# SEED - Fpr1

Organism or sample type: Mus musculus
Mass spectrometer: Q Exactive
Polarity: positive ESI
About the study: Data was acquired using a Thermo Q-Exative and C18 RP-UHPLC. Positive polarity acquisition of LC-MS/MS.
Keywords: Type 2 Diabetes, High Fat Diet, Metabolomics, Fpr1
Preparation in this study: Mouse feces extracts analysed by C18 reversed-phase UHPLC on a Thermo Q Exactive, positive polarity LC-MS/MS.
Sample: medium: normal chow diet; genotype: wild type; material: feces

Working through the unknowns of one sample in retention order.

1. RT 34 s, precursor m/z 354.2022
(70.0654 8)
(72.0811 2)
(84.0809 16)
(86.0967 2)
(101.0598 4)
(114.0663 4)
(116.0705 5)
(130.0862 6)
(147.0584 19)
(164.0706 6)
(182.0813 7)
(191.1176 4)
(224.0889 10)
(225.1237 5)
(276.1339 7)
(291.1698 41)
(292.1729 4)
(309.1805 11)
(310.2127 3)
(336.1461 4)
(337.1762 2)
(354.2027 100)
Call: Losses from the precursor: CH3NO to 309.1805. By mass alone: 116.0705 C5H10NO2+, 86.0967 C5H12N+, 84.0809 C5H10N+, 72.0811 C4H10N+, 70.0654 C4H8N+. Often a marker: 84.0809 (lysine or pipecolate immonium), 70.0654 (proline immonium); isomers are possible. Formula: undetermined. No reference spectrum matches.

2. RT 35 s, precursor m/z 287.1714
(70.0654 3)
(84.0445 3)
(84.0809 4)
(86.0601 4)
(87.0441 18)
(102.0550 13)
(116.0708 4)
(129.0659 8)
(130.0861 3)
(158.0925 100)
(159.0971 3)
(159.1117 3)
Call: Tentative formulas, best first: C12H23N4O4+ 0.56. If right, neutral C12H22N4O4, [M+H]+. If C12H23N4O4+: fragments: 158.0925 C6H12N3O2+, 129.0659 C5H9N2O2+, 102.0550 C4H8NO2+, 87.0441 C4H7O2+, 84.0809 C5H10N+. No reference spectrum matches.

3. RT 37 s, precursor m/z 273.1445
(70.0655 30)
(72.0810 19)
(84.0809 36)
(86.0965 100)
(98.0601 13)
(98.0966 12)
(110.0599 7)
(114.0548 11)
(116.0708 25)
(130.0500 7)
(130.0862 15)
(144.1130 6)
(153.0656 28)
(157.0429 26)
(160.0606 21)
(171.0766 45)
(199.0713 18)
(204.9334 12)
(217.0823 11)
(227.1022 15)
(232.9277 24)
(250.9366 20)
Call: C12H21N2O5+; most likely C12H20N2O5 as [M+H]+. No structure assigned. (p = 0.89).
Peak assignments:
  70.0655 C4H8N+
  72.0810 C4H10N+
  84.0809 C5H10N+
  86.0965 C5H12N+
  98.0601 C5H8NO+
  98.0966 C6H12N+
  110.0599 C6H8NO+
  114.0548 C5H8NO2+
  116.0708 C5H10NO2+
  130.0500 C5H8NO3+
  130.0862 C6H12NO2+
  153.0656 C7H9N2O2+
  160.0606 C6H10NO4+
  171.0766 C7H11N2O3+
  199.0713 C8H11N2O4+ (loss of C4H10O)
  217.0823 C8H13N2O5+ (loss of C4H8)
  227.1022 C10H15N2O4+ (loss of C2H6O)

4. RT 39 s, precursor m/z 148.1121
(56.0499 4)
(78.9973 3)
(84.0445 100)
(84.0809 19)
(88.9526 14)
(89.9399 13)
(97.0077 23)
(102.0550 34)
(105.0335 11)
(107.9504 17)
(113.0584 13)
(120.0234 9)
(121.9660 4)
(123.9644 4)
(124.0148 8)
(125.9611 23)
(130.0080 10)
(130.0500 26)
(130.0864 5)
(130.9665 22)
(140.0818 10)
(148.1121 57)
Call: Tentative composition C10H14N+. Possibly formed in the source. Much of the strong signal is not assigned to this ion.

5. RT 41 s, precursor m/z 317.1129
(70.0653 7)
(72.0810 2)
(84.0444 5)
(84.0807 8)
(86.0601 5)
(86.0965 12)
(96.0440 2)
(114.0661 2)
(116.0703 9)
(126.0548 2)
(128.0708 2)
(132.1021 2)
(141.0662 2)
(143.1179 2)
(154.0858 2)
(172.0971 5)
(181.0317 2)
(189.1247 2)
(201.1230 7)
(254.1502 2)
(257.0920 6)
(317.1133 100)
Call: Losses from the precursor: C2H4O2 to 257.0920. By mass alone: 116.0703 C5H10NO2+, 86.0965 C5H12N+, 86.0601 C4H8NO+, 84.0807 C5H10N+, 84.0444 C4H6NO+, 72.0810 C4H10N+, 70.0653 C4H8N+. Often a marker: 86.0965 (leucine or isoleucine immonium), 84.0807 (lysine or pipecolate immonium), 84.0444 (glutamate or glutamine fragment); isomers are possible. Formula: undetermined. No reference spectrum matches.

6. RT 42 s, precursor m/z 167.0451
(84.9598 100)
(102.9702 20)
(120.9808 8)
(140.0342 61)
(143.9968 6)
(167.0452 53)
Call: C7H7N2O3+; most likely C7H6N2O3 as [M+H]+. No structure assigned. Much of the strong signal is not assigned to this ion.

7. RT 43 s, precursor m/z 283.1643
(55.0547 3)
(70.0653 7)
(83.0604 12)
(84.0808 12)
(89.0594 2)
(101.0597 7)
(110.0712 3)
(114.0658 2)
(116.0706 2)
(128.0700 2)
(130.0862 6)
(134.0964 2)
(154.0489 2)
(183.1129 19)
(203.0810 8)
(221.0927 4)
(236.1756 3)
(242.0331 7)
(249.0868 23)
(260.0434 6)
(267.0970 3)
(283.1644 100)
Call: Tentative composition C14H23N2O4+. Another ion of the same compound would help confirm this. (p = 0.84).
Peak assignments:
  55.0547 C4H7+
  70.0653 C4H8N+
  83.0604 C4H7N2+
  84.0808 C5H10N+
  101.0597 C5H9O2+
  116.0706 C5H10NO2+
  128.0700 C6H10NO2+
  130.0862 C6H12NO2+
  134.0964 C9H12N+
  154.0489 C7H8NO3+
  183.1129 C9H15N2O2+
  203.0810 C11H11N2O2+ (loss of C3H12O2)
  221.0927 C11H13N2O3+ (loss of C3H10O)
  283.1644 precursor

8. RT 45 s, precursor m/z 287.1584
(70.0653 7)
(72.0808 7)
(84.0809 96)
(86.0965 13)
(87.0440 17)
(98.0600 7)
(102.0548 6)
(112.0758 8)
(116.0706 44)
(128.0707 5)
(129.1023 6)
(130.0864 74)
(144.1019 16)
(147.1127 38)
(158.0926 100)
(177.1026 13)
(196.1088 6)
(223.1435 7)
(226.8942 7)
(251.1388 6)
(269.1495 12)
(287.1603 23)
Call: Tentative composition C13H23N2O5+. (p = 0.51).
Peak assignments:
  70.0653 C4H8N+
  72.0808 C4H10N+
  84.0809 C5H10N+
  86.0965 C5H12N+
  87.0440 C4H7O2+
  98.0600 C5H8NO+
  102.0548 C4H8NO2+
  112.0758 C6H10NO+
  116.0706 C5H10NO2+
  128.0707 C6H10NO2+
  129.1023 C6H13N2O+
  130.0864 C6H12NO2+
  144.1019 C7H14NO2+
  147.1127 C6H15N2O2+
  177.1026 C10H13N2O+
  223.1435 C12H19N2O2+ (loss of CH2O2 + H2O)
  251.1388 C13H19N2O3+ (loss of 2 H2O)
  269.1495 C13H21N2O4+ (loss of H2O)
  287.1603 precursor

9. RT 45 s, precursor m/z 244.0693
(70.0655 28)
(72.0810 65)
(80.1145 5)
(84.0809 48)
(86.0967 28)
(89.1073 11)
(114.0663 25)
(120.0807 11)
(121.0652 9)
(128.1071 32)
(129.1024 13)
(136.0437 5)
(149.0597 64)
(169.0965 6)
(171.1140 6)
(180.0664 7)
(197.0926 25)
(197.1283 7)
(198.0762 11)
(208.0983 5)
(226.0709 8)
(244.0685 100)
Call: Tentative composition C10H11N3NaO3+. Another ion of the same compound would help confirm this.

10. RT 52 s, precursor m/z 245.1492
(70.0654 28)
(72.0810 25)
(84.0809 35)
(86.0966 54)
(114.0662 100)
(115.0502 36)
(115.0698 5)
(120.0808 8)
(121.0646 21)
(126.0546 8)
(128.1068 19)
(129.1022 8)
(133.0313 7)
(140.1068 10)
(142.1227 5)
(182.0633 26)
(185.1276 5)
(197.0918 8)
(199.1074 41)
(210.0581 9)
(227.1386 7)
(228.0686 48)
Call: Tentative composition C11H21N2O4+. (p = 0.60).
Peak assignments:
  70.0654 C4H8N+
  72.0810 C4H10N+
  84.0809 C5H10N+
  86.0966 C5H12N+
  115.0502 C4H7N2O2+
  120.0808 C8H10N+
  121.0646 C8H9O+
  126.0546 C6H8NO2+
  128.1068 C7H14NO+
  129.1022 C6H13N2O+
  140.1068 C8H14NO+
  142.1227 C8H16NO+
  185.1276 C9H17N2O2+ (loss of C2H4O2)
  197.0918 C9H13N2O3+ (loss of C2H8O)
  199.1074 C9H15N2O3+ (loss of C2H6O)
  227.1386 C11H19N2O3+ (loss of H2O)

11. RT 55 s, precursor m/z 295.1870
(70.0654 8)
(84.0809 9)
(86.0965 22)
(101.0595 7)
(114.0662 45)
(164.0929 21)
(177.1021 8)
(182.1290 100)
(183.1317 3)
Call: By mass alone: 86.0965 C5H12N+, 84.0809 C5H10N+, 70.0654 C4H8N+. Often a marker: 86.0965 (leucine or isoleucine immonium); isomers are possible. Formula: undetermined. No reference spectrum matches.

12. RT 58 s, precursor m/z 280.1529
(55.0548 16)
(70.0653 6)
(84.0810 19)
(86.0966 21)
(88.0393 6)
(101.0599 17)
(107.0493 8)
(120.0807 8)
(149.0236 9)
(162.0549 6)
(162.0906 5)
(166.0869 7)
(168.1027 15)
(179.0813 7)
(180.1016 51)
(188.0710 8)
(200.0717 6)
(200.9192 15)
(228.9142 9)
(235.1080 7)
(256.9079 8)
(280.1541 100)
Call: By mass alone: 120.0807 C8H10N+, 88.0393 C3H6NO2+, 86.0966 C5H12N+, 84.0810 C5H10N+, 70.0653 C4H8N+, 55.0548 C4H7+. Often a marker: 86.0966 (leucine or isoleucine immonium), 84.0810 (lysine or pipecolate immonium); isomers are possible. Tentative formulas, best first: C15H22NO4+ 0.16. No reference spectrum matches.

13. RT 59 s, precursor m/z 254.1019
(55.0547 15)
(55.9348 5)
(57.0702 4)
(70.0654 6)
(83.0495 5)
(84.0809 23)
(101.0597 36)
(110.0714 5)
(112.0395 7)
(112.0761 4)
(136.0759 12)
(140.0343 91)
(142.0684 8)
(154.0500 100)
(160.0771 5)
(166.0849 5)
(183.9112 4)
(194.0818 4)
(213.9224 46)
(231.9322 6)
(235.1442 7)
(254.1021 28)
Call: Tentative composition C12H16NO5+. (p = 0.59).
Peak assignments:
  55.0547 C4H7+
  57.0702 C4H9+
  70.0654 C4H8N+
  83.0495 C5H7O+
  84.0809 C5H10N+
  101.0597 C5H9O2+
  112.0395 C5H6NO2+
  112.0761 C6H10NO+
  136.0759 C8H10NO+
  140.0343 C6H6NO3+
  154.0500 C7H8NO3+
  194.0818 C10H12NO3+ (loss of C2H4O2)
  254.1021 precursor

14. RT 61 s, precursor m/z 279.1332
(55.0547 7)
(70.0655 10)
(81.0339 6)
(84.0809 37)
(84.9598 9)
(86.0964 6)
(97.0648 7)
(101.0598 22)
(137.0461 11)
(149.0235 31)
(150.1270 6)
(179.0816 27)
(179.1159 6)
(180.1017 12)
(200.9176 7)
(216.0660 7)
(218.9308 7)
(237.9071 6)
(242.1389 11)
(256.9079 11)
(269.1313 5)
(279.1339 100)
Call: Tentative composition C14H19N2O4+. The call may need more than this one scan. (p = 0.60).
Peak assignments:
  55.0547 C4H7+
  70.0655 C4H8N+
  81.0339 C5H5O+
  84.0809 C5H10N+
  86.0964 C5H12N+
  97.0648 C6H9O+
  101.0598 C5H9O2+
  137.0461 C7H7NO2+•
  149.0235 C8H5O3+
  150.1270 C10H16N+
  179.0816 C9H11N2O2+
  180.1017 C10H14NO2+ (loss of C4H5NO2)
  216.0660 C12H10NO3+ (loss of C2H9NO)
  279.1339 precursor
Possible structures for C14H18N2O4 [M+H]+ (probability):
  tyrosyl-proline, NC(Cc1ccc(O)cc1)C(=O)N1CCCC1C(=O)O 0.46
  none of these 0.54

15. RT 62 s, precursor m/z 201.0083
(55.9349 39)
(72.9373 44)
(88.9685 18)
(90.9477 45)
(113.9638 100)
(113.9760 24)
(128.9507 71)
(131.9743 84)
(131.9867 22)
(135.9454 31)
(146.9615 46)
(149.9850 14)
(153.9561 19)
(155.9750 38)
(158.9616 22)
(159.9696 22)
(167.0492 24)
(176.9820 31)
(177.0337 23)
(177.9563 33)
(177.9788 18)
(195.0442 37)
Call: Likely inorganic or metal-containing ion. (p = 0.80)

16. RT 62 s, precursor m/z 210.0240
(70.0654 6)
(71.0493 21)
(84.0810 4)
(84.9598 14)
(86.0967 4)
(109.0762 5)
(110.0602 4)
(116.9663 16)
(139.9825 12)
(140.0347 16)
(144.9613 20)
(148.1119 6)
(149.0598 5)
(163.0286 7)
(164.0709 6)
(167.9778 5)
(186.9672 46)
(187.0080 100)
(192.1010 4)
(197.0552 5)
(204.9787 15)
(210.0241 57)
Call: By mass alone: 140.0347 C6H6NO3+. Formula: undetermined. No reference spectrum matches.

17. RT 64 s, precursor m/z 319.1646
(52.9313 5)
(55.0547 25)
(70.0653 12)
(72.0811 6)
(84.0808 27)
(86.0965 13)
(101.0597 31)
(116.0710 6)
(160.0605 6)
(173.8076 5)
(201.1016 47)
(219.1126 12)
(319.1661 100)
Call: Tentative composition C17H23N2O4+. (p = 0.74).
Peak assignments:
  55.0547 C4H7+
  70.0653 C4H8N+
  72.0811 C4H10N+
  84.0808 C5H10N+
  86.0965 C5H12N+
  101.0597 C5H9O2+
  116.0710 C5H10NO2+
  160.0605 C6H10NO4+
  201.1016 C12H13N2O+
  219.1126 C12H15N2O2+
  319.1661 precursor

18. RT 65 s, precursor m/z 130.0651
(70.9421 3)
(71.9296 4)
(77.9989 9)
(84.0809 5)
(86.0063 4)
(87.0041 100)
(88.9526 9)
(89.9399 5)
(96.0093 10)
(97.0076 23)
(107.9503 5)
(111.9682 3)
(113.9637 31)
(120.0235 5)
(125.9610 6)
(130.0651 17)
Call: Tentative composition C9H8N+. Possibly formed in the source. Much of the strong signal is not assigned to this ion.

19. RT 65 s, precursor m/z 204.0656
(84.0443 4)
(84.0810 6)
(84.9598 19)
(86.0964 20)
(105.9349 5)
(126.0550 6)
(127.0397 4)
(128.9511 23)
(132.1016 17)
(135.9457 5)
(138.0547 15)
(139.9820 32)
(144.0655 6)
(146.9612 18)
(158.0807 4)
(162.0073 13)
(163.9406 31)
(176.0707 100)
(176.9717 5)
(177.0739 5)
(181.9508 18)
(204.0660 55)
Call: Tentative composition C11H10NO3+. The call may need more than this one scan. Much of the strong signal is not assigned to this ion.

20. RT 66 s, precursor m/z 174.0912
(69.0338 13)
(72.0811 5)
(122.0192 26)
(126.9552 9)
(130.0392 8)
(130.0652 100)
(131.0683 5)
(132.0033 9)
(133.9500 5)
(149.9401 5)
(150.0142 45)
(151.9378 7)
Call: C11H12NO+; most likely C11H11NO as [M+H]+. No structure assigned. (p = 0.89).
Peak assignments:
  69.0338 C4H5O+
  130.0652 C9H8N+ (loss of C2H4O)
Possible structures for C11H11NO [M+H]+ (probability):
  3-(1H-indol-3-yl)propanal, O=CCCc1c[nH]c2ccccc12 0.21
  none of these 0.79

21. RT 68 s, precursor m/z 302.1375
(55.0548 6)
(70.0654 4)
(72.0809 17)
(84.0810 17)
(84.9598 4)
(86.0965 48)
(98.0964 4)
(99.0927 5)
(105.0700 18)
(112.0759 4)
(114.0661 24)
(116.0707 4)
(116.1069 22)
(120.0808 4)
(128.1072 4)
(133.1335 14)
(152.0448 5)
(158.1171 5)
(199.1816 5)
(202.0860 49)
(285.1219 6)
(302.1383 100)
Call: Tentative composition C17H20NO4+. Another ion of the same compound would help confirm this. (p = 0.54).
Peak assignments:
  55.0548 C4H7+
  70.0654 C4H8N+
  72.0809 C4H10N+
  84.0810 C5H10N+
  86.0965 C5H12N+
  98.0964 C6H12N+
  105.0700 C8H9+
  112.0759 C6H10NO+
  116.1069 C6H14NO+
  120.0808 C8H10N+
  128.1072 C7H14NO+
  202.0860 C12H12NO2+
  302.1383 precursor

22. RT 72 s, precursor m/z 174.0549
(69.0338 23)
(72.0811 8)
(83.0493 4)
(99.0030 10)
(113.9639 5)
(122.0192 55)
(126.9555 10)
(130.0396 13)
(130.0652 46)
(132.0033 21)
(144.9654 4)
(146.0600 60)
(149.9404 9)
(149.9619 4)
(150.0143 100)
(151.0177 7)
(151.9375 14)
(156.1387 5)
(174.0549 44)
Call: C10H8NO2+; most likely C10H7NO2 as [M+H]+. No structure assigned. Much of the strong signal is not assigned to this ion.
